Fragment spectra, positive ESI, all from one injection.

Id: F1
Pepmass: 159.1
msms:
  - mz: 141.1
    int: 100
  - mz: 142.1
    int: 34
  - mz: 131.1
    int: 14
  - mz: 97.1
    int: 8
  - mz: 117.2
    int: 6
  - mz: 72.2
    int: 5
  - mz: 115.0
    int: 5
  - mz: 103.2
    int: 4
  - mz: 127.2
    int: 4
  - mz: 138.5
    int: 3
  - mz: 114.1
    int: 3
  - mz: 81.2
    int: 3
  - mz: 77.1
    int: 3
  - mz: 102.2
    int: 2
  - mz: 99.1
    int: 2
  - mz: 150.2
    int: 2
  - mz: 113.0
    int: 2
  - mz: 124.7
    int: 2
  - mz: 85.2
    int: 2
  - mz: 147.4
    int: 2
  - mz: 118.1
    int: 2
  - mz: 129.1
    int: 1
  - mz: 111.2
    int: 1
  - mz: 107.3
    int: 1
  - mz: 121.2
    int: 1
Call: Best ion formula, uncertain: C7H15N2O2+. This spectrum alone may not be enough to confirm it. tR 8.5 min. CE 35.

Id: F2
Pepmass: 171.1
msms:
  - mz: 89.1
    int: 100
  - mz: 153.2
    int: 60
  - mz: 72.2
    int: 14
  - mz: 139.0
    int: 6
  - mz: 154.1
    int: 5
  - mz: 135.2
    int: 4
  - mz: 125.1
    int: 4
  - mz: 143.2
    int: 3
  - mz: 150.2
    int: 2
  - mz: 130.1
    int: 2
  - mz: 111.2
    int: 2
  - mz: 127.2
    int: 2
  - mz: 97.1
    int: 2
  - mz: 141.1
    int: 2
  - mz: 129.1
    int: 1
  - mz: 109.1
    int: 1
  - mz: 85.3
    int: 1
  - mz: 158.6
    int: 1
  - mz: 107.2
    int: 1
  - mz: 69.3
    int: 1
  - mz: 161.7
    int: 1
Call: Best ion formula, uncertain: C7H11N2O3+. This spectrum alone may not be enough to confirm it. tR 10.8 min. CE 35.

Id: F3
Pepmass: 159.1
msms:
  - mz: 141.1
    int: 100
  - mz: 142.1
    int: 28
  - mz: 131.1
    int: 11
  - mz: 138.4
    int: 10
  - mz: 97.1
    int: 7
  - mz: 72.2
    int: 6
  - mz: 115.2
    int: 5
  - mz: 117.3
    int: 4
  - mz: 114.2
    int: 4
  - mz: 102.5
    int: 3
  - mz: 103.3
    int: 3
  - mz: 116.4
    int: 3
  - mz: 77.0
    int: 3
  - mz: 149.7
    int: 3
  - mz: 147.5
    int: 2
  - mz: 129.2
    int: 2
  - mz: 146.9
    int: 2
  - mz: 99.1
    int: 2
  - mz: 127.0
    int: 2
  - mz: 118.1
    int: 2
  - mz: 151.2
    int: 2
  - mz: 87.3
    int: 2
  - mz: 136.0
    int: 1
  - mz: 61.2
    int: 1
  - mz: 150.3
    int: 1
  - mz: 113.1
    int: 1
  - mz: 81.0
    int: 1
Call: Best ion formula, uncertain: C7H15N2O2+. This spectrum alone may not be enough to confirm it. tR 8.4 min. CE 35.

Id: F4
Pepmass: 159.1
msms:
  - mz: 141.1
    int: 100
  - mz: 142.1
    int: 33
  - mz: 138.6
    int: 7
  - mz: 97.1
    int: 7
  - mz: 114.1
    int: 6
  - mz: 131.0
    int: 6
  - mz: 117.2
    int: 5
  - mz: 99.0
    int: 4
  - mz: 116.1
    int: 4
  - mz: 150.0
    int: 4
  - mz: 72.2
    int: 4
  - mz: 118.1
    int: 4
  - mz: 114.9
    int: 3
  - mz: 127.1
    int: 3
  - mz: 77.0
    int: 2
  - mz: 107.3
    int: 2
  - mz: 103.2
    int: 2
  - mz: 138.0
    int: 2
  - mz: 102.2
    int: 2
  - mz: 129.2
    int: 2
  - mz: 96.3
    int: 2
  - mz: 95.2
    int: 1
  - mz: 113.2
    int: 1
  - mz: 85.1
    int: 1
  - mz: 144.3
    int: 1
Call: Best ion formula, uncertain: C7H15N2O2+. This spectrum alone may not be enough to confirm it. tR 8.5 min. CE 35.

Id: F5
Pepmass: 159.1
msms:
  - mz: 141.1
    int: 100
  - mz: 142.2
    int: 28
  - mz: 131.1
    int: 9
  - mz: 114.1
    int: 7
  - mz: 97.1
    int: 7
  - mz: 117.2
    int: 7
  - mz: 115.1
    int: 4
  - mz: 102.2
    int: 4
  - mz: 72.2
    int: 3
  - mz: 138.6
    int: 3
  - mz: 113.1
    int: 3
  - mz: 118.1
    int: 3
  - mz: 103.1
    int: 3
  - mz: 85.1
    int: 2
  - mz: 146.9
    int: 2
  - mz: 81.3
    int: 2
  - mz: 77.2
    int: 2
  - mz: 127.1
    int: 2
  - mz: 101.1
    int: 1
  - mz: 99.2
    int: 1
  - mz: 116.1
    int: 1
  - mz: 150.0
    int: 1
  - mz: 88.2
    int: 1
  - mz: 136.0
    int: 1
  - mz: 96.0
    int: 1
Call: Best ion formula, uncertain: C7H15N2O2+. This spectrum alone may not be enough to confirm it. tR 8.4 min. CE 35.

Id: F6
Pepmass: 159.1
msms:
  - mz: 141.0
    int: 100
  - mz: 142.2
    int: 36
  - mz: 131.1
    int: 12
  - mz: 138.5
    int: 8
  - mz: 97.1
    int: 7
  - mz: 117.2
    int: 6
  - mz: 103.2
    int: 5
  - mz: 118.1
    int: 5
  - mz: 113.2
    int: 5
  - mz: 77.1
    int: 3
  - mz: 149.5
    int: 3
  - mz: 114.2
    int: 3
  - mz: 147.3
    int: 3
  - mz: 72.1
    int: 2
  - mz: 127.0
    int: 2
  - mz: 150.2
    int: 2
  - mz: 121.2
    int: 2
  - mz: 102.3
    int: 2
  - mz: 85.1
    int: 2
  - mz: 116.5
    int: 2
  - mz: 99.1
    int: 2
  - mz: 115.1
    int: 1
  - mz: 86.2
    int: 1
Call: Best ion formula, uncertain: C7H15N2O2+. This spectrum alone may not be enough to confirm it. tR 8.6 min. CE 35.

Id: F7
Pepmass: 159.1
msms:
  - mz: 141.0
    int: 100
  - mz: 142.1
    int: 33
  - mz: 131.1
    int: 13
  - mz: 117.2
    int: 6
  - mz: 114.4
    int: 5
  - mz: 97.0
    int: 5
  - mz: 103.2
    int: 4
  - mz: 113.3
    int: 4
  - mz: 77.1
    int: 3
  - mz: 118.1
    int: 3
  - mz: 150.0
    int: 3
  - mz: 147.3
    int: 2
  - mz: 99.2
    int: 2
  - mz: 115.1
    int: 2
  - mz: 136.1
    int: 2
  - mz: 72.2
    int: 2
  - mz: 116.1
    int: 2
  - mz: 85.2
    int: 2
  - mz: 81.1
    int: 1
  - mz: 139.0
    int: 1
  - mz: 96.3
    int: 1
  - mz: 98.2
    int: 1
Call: Best ion formula, uncertain: C7H15N2O2+. This spectrum alone may not be enough to confirm it. tR 8.4 min. CE 35.

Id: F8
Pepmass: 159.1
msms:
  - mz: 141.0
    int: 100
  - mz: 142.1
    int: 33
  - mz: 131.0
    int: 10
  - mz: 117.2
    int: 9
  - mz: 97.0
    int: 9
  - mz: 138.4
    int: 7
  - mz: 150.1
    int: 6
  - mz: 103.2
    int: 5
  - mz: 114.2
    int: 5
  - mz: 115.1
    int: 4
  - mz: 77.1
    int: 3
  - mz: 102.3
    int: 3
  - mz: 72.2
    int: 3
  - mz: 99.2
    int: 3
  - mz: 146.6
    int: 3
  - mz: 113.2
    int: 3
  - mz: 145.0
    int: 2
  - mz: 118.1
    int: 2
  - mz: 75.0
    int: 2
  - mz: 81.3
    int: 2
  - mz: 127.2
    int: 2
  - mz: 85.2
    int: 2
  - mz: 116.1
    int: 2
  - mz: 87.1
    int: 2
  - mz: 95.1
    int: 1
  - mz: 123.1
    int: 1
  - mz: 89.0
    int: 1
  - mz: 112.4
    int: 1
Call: Best ion formula, uncertain: C7H15N2O2+. This spectrum alone may not be enough to confirm it. tR 8.2 min. CE 35.

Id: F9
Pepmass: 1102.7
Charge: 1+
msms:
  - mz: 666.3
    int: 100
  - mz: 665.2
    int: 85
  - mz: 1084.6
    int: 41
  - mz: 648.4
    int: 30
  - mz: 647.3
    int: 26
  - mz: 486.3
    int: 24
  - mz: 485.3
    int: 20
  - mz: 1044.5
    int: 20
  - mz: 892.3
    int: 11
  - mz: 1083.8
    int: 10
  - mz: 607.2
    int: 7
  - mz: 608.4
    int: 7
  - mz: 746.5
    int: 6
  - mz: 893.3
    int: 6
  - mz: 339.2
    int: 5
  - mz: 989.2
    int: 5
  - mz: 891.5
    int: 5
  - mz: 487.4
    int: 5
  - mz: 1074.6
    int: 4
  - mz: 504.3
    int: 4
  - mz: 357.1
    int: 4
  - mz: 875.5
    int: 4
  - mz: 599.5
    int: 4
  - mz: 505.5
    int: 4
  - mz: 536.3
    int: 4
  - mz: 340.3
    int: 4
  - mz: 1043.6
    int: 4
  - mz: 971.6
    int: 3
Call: Best ion formula, uncertain: C56H100N3O18+. This spectrum alone may not be enough to confirm it. Confidence 0.50. tR 9.8 min. CE 35.

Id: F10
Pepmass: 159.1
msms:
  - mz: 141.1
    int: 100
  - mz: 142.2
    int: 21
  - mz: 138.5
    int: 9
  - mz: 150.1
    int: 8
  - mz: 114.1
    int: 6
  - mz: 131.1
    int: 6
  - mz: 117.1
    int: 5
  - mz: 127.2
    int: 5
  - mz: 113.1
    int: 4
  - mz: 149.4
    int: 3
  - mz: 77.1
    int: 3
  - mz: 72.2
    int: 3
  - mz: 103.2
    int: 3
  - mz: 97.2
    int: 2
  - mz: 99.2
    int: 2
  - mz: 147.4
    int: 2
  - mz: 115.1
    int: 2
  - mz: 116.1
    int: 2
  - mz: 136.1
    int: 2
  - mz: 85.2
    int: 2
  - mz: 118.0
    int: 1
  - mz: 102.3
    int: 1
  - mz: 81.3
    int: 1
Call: Best ion formula, uncertain: C7H15N2O2+. This spectrum alone may not be enough to confirm it. tR 7.5 min. CE 35.

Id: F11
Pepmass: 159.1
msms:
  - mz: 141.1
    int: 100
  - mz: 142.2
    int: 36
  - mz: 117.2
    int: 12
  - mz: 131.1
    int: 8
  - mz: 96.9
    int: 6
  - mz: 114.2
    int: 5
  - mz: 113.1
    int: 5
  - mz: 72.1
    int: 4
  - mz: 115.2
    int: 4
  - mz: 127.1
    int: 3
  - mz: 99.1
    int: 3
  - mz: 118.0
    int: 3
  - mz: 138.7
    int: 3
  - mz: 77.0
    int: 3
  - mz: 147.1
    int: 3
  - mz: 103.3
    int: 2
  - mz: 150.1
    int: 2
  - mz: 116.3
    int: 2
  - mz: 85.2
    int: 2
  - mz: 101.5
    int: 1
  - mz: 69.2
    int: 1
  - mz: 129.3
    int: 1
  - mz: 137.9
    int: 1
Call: Best ion formula, uncertain: C7H15N2O2+. This spectrum alone may not be enough to confirm it. tR 8.6 min. CE 35.

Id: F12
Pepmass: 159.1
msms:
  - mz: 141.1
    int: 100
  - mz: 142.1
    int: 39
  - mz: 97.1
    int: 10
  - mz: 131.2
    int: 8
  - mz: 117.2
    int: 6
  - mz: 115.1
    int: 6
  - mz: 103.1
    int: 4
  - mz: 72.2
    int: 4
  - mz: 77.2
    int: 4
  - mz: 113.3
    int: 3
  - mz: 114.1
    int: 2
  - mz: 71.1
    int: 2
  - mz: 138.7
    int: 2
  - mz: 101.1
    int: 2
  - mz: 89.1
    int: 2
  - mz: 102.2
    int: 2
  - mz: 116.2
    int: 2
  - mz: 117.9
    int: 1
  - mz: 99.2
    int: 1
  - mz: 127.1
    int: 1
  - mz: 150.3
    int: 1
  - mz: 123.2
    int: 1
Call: Best ion formula, uncertain: C7H15N2O2+. This spectrum alone may not be enough to confirm it. tR 8.3 min. CE 35.

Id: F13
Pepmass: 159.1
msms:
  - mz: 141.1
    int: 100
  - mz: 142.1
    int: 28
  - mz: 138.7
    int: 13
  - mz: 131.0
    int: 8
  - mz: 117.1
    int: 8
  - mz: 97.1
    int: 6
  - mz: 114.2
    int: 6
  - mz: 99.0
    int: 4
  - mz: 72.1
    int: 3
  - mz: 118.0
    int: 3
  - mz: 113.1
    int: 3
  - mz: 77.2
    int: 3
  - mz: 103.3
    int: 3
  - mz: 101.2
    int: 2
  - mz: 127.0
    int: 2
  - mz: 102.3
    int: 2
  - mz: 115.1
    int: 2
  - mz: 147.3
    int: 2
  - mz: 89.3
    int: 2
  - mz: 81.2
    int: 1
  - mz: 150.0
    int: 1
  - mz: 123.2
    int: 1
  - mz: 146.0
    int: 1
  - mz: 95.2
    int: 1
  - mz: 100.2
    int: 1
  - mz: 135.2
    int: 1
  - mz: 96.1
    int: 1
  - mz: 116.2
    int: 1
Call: Best ion formula, uncertain: C7H15N2O2+. This spectrum alone may not be enough to confirm it. tR 8.5 min. CE 35.

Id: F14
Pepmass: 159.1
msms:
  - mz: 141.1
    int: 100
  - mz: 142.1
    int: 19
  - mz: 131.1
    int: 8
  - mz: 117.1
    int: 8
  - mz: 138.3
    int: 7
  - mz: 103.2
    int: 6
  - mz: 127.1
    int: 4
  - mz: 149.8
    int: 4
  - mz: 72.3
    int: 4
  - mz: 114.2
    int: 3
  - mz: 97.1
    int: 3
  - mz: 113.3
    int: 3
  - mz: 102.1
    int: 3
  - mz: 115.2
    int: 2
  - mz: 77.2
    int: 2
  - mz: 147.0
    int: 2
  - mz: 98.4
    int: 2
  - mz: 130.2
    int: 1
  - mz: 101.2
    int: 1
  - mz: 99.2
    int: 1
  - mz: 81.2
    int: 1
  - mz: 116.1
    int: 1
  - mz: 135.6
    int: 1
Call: Best ion formula, uncertain: C7H15N2O2+. This spectrum alone may not be enough to confirm it. tR 7.5 min. CE 35.

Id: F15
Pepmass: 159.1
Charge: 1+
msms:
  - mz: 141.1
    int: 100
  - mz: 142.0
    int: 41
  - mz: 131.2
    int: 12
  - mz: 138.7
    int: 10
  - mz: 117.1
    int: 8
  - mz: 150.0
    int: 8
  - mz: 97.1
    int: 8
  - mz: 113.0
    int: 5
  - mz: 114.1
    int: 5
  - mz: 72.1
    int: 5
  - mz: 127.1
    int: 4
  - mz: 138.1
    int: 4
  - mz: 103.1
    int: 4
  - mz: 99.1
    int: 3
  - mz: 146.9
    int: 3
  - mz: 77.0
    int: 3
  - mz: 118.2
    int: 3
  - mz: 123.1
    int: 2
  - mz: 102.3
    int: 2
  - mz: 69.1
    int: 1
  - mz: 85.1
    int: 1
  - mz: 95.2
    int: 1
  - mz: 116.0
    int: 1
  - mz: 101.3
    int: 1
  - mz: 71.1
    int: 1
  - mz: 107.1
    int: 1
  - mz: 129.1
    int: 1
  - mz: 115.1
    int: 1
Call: Best ion formula, uncertain: C7H15N2O2+. This spectrum alone may not be enough to confirm it. The spectrum may be mixed. tR 8.7 min. CE 35.

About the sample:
Source given for the study: Brassica oleracea var. capitata
MS platform: LTQ-FT (Thermo Fisher Scientific)
Sample metadata: organism: Brassica oleracea var. capitata; tissue: leaf; treatment: 6t compost; cultivar: YR Seisyun
Data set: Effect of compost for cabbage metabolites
